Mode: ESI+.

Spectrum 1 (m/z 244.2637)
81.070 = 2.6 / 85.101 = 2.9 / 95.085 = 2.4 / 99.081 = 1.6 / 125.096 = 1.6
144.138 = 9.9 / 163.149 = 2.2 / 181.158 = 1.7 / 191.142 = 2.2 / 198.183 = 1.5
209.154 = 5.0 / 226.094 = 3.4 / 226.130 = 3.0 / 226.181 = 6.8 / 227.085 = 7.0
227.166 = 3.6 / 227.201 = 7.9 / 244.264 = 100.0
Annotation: Small ions: 144.138 C8H18NO+, 85.101 C6H13+. RT 8.9 min.

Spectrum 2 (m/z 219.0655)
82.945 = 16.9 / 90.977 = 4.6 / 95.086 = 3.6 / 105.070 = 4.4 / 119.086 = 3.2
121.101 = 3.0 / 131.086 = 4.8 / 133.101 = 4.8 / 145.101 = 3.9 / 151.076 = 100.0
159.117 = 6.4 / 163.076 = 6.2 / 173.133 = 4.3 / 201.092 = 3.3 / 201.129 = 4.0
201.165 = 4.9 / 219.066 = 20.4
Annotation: Tentative composition C12H11O4+. RT 9.0 min.
Peak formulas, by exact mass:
105.070: C8H9+
131.086: C10H11+ (loss of C2O4)
163.076: C10H11O2+ (loss of C2O2)
219.066: C12H11O4+ (precursor)

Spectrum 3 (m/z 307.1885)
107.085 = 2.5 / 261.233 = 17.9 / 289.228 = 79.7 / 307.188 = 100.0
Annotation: Tentative composition C16H28NaO4+. Another ion of the same compound would help confirm this. RT 9.0 min.

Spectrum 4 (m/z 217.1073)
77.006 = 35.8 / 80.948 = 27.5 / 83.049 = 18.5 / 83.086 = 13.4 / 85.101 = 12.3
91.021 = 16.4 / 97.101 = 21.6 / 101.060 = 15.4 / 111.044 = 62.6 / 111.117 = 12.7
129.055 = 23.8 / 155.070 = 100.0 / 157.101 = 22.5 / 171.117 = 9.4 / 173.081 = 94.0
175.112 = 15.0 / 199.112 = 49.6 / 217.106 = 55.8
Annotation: Tentative composition C10H17O5+. Possibly formed in the source. RT 9.1 min.
Peak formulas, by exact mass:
83.049: C5H7O+
83.086: C6H11+
85.101: C6H13+
97.101: C7H13+
101.060: C5H9O2+
111.044: C6H7O2+
111.117: C8H15+
129.055: C6H9O3+ (loss of C4H8O2)
155.070: C8H11O3+ (loss of C2H6O2)
173.081: C8H13O4+ (loss of C2H4O)
217.106: C10H17O5+ (precursor)

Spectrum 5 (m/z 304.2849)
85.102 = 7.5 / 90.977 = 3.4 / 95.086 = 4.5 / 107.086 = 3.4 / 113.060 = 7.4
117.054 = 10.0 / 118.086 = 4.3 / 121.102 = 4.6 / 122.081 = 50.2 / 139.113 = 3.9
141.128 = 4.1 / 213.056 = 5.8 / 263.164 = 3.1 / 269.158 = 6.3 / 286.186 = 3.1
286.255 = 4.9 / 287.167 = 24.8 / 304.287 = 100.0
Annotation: C17H38NO3+; most likely C17H37NO3 as [M+H]+. No structure assigned. RT 9.1 min.
Peak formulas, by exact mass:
85.102: C6H13+
95.086: C7H11+
107.086: C8H11+
113.060: C6H9O2+
117.054: C5H9O3+
118.086: C5H12NO2+
121.102: C9H13+
122.081: C4H12NO3+
139.113: C9H15O+
141.128: C9H17O+
304.287: C17H38NO3+ (precursor)
Structure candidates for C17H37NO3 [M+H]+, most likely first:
N,N-bis(2-hydroxyethyl)tridecan-1-amine oxide, CCCCCCCCCCCCC[N+]([O-])(CCO)CCO: 47%
not listed: 53%

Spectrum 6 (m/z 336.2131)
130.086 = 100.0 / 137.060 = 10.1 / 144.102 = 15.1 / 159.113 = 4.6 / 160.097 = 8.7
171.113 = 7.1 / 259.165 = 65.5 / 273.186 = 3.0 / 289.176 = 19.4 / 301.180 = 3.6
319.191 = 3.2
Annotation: Tentative composition C14H30N3O6+. RT 9.1 min.
Peak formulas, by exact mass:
130.086: C6H12NO2+
137.060: C8H9O2+
144.102: C7H14NO2+
159.113: C7H15N2O2+
160.097: C7H14NO3+
171.113: C8H15N2O2+
259.165: C12H23N2O4+ (loss of C2H7NO2)
289.176: C13H25N2O5+ (loss of CH5NO)

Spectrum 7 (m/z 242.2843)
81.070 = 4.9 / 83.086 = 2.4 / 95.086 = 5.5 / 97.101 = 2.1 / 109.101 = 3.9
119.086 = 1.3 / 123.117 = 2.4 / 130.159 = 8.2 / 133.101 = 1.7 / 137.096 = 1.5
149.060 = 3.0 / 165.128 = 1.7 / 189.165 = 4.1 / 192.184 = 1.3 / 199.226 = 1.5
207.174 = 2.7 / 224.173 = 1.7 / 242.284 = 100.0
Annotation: Composition C16H36N+; not identified further. RT 9.1 min.

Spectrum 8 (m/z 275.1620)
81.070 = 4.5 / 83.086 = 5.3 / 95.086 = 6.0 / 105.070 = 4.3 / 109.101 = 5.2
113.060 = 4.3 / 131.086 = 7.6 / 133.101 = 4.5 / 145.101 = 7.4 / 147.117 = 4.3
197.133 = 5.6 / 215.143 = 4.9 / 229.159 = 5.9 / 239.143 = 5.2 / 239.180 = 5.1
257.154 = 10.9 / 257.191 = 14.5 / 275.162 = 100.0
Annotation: Composition C15H24NaO3+; not identified further. Another ion of the same compound would help confirm this. RT 9.2 min.
Peak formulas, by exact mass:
81.070: C6H9+
83.086: C6H11+
95.086: C7H11+
105.070: C8H9+
109.101: C8H13+
113.060: C6H9O2+
131.086: C10H11+
133.101: C10H13+
145.101: C11H13+
147.117: C11H15+
197.133: C15H17+ (loss of H7NaO3)
215.143: C15H19O+ (loss of H5NaO2)
275.162: C15H24NaO3+ (precursor)

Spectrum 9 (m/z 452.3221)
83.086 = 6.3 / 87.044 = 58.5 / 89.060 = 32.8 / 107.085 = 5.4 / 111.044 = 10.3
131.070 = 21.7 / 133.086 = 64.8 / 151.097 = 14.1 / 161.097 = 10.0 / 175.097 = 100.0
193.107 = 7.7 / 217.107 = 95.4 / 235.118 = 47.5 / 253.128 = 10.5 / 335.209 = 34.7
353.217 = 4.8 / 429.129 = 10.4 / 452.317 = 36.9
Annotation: C22H46NO8+; most likely C22H42O8 as [M+NH4]+. No structure assigned. RT 9.2 min.
Peak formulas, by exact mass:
83.086: C6H11+
87.044: C4H7O2+
89.060: C4H9O2+
107.085: C8H11+
111.044: C6H7O2+
131.070: C6H11O3+
133.086: C6H13O3+
151.097: C6H15O4+
161.097: C11H13O+
175.097: C8H15O4+
193.107: C8H17O5+
217.107: C10H17O5+
235.118: C10H19O6+
253.128: C10H21O7+
353.217: C16H33O8+ (loss of C6H13N)
452.317: C22H46NO8+ (precursor)

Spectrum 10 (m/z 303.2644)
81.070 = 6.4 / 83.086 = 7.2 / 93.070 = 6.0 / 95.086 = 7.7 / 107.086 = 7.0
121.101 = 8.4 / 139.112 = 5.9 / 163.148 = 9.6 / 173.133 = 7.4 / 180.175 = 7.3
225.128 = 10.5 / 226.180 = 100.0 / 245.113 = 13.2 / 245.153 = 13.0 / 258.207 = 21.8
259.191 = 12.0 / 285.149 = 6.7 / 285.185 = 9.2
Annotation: Tentative composition C16H35N2O3+. RT 9.2 min.
Peak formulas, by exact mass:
81.070: C6H9+
83.086: C6H11+
93.070: C7H9+
95.086: C7H11+
107.086: C8H11+
121.101: C9H13+
139.112: C9H15O+
163.148: C12H19+
226.180: C13H24NO2+ (loss of C3H11NO)
258.207: C14H28NO3+ (loss of C2H7N)

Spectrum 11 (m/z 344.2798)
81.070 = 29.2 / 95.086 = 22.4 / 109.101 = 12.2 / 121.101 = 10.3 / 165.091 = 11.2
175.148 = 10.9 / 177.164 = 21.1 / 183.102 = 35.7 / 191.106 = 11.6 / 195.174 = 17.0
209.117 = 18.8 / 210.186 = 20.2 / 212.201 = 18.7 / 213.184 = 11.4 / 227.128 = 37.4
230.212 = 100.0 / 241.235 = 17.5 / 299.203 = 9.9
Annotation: Composition C19H38NO4+; not identified further. This scan alone may not settle the call. RT 9.3 min.
Peak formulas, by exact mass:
81.070: C6H9+
95.086: C7H11+
109.101: C8H13+
121.101: C9H13+
165.091: C10H13O2+
175.148: C13H19+
177.164: C13H21+
183.102: C10H15O3+
195.174: C13H23O+
210.186: C13H24NO+
212.201: C13H26NO+
213.184: C13H25O2+
230.212: C13H28NO2+

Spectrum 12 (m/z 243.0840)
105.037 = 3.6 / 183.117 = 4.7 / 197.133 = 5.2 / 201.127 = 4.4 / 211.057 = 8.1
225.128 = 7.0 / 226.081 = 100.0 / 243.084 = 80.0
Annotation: C15H15OS+; most likely C15H14OS as [M+H]+. No structure assigned. RT 9.3 min.
Peak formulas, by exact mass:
183.117: C14H15+ (loss of COS)
226.081: C15H14S+•
243.084: C15H15OS+ (precursor)
Structure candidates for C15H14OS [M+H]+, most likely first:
9,9-dimethylthioxanthene 10-oxide, CC1(C)c2ccccc2S(=O)c2ccccc21: 10%
2,7-dimethyl-9H-thioxanthene 10-oxide, Cc1ccc2c(c1)Cc1cc(C)ccc1S2=O: 7%
2-ethyl-8-methyldibenzothiophene 5-oxide, CCc1ccc2c(c1)-c1cc(C)ccc1S2=O: 4%
1,2-dimethyl-9H-thioxanthene 10-oxide, Cc1ccc2c(c1C)Cc1ccccc1S2=O: 4%
not listed: 75%

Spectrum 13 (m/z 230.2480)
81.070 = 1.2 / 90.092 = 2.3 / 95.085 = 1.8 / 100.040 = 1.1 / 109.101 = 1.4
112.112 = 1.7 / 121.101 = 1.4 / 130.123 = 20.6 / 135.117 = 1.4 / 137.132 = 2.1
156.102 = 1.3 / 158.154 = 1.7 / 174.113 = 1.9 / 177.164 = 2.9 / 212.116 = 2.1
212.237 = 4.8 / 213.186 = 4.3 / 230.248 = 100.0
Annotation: C14H32NO+; most likely C14H31NO as [M+H]+. No structure assigned. RT 9.3 min.
Peak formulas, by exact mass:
81.070: C6H9+
90.092: C4H12NO+
95.085: C7H11+
109.101: C8H13+
112.112: C7H14N+
130.123: C7H16NO+
158.154: C9H20NO+ (loss of C5H12)
212.237: C14H30N+ (loss of H2O)
230.248: C14H32NO+ (precursor)

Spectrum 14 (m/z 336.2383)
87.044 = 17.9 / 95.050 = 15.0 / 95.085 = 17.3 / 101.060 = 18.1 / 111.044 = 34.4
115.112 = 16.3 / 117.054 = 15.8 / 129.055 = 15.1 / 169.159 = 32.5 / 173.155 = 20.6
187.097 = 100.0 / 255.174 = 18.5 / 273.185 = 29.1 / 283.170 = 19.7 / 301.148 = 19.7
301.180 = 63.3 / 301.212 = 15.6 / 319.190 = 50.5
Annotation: Composition C16H34NO6+; not identified further. This scan alone may not settle the call. RT 9.4 min.

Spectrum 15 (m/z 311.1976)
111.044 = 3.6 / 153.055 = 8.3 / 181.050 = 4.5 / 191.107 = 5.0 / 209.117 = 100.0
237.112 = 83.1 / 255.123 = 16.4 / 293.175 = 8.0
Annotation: Tentative composition C14H32O5P+. The call may need more than this one scan. Some main peaks are unassigned, so the spectrum may be mixed. RT 9.4 min.

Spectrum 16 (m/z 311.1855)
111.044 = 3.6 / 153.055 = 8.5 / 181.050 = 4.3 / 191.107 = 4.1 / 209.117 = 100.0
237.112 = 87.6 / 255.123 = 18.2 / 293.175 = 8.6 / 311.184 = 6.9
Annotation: Tentative composition C17H27O5+. RT 9.4 min.
Peak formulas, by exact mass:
153.055: C8H9O3+
181.050: C9H9O4+
191.107: C12H15O2+
209.117: C12H17O3+
237.112: C13H17O4+ (loss of C4H10O)
255.123: C13H19O5+ (loss of C4H8)
293.175: C17H25O4+ (loss of H2O)
311.184: C17H27O5+ (precursor)

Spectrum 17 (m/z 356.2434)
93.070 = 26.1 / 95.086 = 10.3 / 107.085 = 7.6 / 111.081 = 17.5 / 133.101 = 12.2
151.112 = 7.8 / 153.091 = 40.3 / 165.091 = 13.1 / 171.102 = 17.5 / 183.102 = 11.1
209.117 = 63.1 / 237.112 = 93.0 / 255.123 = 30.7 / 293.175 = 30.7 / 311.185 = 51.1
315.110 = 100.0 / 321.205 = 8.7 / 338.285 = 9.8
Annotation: Tentative composition C19H34NO5+. This scan alone may not settle the call. RT 9.4 min.
Peak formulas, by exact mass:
93.070: C7H9+
95.086: C7H11+
107.085: C8H11+
111.081: C7H11O+
133.101: C10H13+
151.112: C10H15O+
153.091: C9H13O2+
165.091: C10H13O2+
171.102: C9H15O3+
183.102: C10H15O3+
209.117: C12H17O3+
255.123: C13H19O5+
293.175: C17H25O4+ (loss of C2H9NO)
311.185: C17H27O5+ (loss of C2H7N)
321.205: C19H29O4+ (loss of H2O + NH3)

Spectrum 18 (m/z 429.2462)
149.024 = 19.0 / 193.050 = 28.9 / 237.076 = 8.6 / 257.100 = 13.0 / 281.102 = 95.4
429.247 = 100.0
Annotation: Composition C20H38NaO8+; not identified further. Another ion of the same compound would help confirm this. RT 9.4 min.

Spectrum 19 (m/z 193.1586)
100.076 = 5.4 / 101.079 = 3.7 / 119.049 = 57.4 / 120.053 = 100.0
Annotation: Composition C13H21O+; not identified further. This scan alone may not settle the call. Some main peaks are unassigned, so the spectrum may be mixed. RT 9.4 min.

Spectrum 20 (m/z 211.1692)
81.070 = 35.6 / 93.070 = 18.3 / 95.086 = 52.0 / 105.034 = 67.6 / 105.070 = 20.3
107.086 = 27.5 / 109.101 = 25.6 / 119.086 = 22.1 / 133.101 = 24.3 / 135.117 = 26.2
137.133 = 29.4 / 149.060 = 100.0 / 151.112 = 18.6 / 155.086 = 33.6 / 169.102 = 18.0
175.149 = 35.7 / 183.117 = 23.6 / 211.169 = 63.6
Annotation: C13H23O2+; most likely C13H22O2 as [M+H]+. No structure assigned. RT 9.4 min.
Peak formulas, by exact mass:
81.070: C6H9+
93.070: C7H9+
95.086: C7H11+
105.070: C8H9+
107.086: C8H11+
109.101: C8H13+
133.101: C10H13+ (loss of C3H10O2)
135.117: C10H15+ (loss of C3H8O2)
137.133: C10H17+ (loss of C3H6O2)
151.112: C10H15O+ (loss of C3H8O)
175.149: C13H19+ (loss of 2 H2O)
211.169: C13H23O2+ (precursor)

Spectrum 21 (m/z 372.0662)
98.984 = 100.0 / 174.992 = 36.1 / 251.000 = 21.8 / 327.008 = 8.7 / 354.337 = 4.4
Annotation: Tentative composition C11H26Cl3NO4P+. RT 9.5 min.
Peak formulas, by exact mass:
327.008: C9H19Cl3O4P+ (loss of C2H7N)

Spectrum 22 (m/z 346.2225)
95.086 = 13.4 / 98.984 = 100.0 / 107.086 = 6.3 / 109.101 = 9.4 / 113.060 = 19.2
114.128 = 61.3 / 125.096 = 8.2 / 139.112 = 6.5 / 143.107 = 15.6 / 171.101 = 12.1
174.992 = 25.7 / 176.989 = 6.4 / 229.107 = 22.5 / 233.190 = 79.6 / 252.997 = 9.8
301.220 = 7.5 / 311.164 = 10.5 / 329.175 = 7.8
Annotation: Tentative composition C17H32NO6+. This scan alone may not settle the call. RT 9.5 min.
Peak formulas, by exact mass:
95.086: C7H11+
107.086: C8H11+
109.101: C8H13+
113.060: C6H9O2+
125.096: C8H13O+
139.112: C9H15O+
143.107: C8H15O2+
171.101: C9H15O3+
229.107: C11H17O5+
233.190: C16H25O+

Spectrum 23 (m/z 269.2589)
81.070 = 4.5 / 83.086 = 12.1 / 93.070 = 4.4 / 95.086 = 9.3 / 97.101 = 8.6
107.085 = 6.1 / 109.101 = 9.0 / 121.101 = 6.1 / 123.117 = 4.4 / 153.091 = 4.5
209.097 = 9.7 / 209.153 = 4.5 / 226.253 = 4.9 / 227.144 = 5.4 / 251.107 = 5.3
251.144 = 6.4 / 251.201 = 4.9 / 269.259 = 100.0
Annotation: Tentative composition C16H33N2O+. Another ion of the same compound would help confirm this. RT 9.5 min.
Peak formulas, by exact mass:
81.070: C6H9+
83.086: C6H11+
93.070: C7H9+
95.086: C7H11+
97.101: C7H13+
107.085: C8H11+
109.101: C8H13+
121.101: C9H13+
123.117: C9H15+
226.253: C15H32N+ (loss of HNCO)
269.259: C16H33N2O+ (precursor)

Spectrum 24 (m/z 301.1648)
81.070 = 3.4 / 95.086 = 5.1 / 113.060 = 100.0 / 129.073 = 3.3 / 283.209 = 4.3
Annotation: Tentative composition C15H25O6+. This scan alone may not settle the call. RT 9.5 min.
Peak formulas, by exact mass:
95.086: C7H11+
113.060: C6H9O2+
Structure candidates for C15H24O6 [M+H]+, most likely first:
CCC(=O)OC1CC2CC(OC(=O)CO)C1(C)OC2(C)C: 7%
CC(=O)COC1CC2CC(OCC(=O)O)C1(C)OC2(C)C: 3%
not listed: 90%

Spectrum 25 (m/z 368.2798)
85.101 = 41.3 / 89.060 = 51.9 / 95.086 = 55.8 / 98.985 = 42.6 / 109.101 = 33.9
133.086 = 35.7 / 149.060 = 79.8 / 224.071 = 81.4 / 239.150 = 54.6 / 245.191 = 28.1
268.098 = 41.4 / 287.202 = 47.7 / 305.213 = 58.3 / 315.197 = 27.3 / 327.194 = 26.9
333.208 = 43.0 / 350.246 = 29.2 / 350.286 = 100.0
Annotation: Tentative composition C21H38NO4+. RT 9.5 min.

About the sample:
Source given for the study: environmental samples
Mass spectrometer: Q Exactive
Study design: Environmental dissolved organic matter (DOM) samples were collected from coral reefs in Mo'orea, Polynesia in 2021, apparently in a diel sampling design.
Setting: coral reef
Material: reef water dissolved organic matter
Dataset: Moorea2021 Diel PearlJam Recharge
